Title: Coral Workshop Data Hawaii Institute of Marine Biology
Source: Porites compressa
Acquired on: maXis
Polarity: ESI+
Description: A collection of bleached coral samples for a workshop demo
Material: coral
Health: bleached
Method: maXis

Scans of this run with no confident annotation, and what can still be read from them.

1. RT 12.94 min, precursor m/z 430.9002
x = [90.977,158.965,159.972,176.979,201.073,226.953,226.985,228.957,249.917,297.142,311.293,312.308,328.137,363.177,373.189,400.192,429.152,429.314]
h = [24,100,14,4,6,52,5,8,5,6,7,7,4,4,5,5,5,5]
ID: Reads as inorganic or metal-containing ion. Confidence 0.80.

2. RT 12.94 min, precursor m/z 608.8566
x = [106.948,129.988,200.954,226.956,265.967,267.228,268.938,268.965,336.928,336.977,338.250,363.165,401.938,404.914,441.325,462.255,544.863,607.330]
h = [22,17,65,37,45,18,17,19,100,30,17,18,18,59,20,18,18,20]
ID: Reads as inorganic or metal-containing ion. Confidence 0.65.

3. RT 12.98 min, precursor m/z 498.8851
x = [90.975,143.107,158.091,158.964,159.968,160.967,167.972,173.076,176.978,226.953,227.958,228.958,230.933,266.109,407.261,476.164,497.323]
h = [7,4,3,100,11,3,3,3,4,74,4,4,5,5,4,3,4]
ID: Reads as inorganic or metal-containing ion. Confidence 0.80.

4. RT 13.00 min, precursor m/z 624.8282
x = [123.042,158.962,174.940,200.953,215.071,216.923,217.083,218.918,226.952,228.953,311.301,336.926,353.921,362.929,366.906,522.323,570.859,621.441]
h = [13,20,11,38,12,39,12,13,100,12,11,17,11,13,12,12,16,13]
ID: Reads as inorganic or metal-containing ion. Confidence 0.65.

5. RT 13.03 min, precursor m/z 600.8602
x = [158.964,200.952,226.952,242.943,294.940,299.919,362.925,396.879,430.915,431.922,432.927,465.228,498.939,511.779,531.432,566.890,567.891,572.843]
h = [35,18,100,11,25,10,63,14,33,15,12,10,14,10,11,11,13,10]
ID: Reads as inorganic or metal-containing ion. Confidence 0.65.

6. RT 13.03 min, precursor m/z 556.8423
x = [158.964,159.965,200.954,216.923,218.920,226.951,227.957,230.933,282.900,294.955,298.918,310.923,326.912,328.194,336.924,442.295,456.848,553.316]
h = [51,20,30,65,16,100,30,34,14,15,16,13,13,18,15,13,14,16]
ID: Reads as inorganic or metal-containing ion. Confidence 0.65.

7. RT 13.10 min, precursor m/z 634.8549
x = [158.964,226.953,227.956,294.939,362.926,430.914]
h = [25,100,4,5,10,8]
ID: Reads as inorganic or metal-containing ion. Confidence 0.80.

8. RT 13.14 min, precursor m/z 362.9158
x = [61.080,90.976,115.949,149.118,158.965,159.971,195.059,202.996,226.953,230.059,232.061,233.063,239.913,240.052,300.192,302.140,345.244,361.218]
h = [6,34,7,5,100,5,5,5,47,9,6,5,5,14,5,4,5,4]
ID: Reads as inorganic or metal-containing ion. Confidence 0.80.
